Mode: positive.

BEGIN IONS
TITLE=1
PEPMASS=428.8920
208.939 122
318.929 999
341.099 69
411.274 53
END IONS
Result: Composition C9H16Cl6O4P+; not identified further. A better scan would help confirm this. Some main peaks are unassigned, so the spectrum may be mixed. RT 84.4 min.

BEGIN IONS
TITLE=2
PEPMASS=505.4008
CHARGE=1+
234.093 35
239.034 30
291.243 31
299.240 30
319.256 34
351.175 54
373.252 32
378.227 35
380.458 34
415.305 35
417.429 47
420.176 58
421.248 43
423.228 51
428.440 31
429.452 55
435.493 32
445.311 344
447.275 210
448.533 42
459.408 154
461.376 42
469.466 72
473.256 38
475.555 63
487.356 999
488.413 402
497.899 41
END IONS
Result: Ion formula probably C30H53N2O4+. A better scan would help confirm this. RT 84.4 min.

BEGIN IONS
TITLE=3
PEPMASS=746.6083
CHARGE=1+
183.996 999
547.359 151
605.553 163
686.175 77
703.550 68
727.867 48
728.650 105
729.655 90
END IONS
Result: Ion formula probably C42H85NO7P+. A better scan would help confirm this. RT 84.5 min.

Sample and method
Organism: Homo sapiens
Mass spectrometer: LTQ Orbitrap Velos
Study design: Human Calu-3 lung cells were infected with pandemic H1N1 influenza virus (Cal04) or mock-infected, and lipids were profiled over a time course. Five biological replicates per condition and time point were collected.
Treatment: mock infection
Time: 12 h
Extract: MPLEx chloroform/methanol, organic phase (lipids)
Method: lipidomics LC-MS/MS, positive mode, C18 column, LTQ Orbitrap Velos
Strain: Calu-3
Material: cultured lung cells, lipid extract
Project: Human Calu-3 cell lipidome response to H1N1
